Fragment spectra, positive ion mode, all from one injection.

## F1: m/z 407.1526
**++++, over 60%** 407.152 [C19H21F2N4O4+ precursor]
**++, 5 to 25%** 70.065 [C4H8N+]; 84.081 [C5H10N+]; 86.096 [C5H12N+]; 129.102 [C6H13N2O+]; 389.143 [C19H19F2N4O3+ (H2O lost)]
**+, up to 5%** 82.115; 84.045 [C4H6NO+]; 116.071 [C5H10NO2+]; 120.044 [C7H6NO+]; 145.053; 188.115; 200.133; 231.084 [C11H13F2O3+ (C8H8N4O lost)]; 333.115; 370.246
Result: Tentative composition C19H21F2N4O4+. RT = 29 s

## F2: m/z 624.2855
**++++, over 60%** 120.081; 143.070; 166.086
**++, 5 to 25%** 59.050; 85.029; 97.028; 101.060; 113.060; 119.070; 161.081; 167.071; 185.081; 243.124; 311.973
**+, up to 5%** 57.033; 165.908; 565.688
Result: Candidate ion formulas, none certain: C27H46NO15+ (score 0.88, explains 87%). The first would be C27H42O15 as [M+NH4]+. If C27H46NO15+: fragments: 243.124 C12H19O5+, 185.081 C9H13O4+, 167.071 C9H11O3+, 166.086 C9H12NO2+, 161.081 C7H13O4+, 143.070 C7H11O3+, 119.070 C5H11O3+, 113.060 C6H9O2+, 101.060 C5H9O2+, 97.028 C5H5O2+, 85.029 C4H5O2+, 59.050 C3H7O+. RT = 29 s

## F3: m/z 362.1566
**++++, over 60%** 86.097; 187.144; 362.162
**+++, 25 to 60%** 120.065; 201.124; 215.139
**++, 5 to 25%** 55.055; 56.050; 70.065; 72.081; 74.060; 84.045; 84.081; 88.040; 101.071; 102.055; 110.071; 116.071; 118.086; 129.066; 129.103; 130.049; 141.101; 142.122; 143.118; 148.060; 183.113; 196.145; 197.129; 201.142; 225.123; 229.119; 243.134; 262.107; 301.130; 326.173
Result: Fragments with one fitting formula: 143.118 C7H15N2O+, 142.122 C8H16NO+, 129.103 C6H13N2O+, 129.066 C5H9N2O2+, 120.065 C4H10NO3+, 118.086 C5H12NO2+, 116.071 C5H10NO2+, 110.071 C5H8N3+, 102.055 C4H8NO2+, 101.071 C4H9N2O+, 88.040 C3H6NO2+, 86.097 C5H12N+, 84.081 C5H10N+, 84.045 C4H6NO+, 74.060 C3H8NO+, 72.081 C4H10N+, 70.065 C4H8N+, 56.050 C3H6N+, 55.055 C4H7+. Candidate ion formulas, none certain: C15H28N3O3S2+ (score 0.21, explains 81%). RT = 29 s

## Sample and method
Organism: Homo sapiens
Mass spectrometer: Q Exactive
Treatment: Rox diet
Time: 14 days before diet
Material: feces
Clinical group: rheumatoid arthritis
Title: Pilot Data - Human Rheumatoid arthritis
Accession: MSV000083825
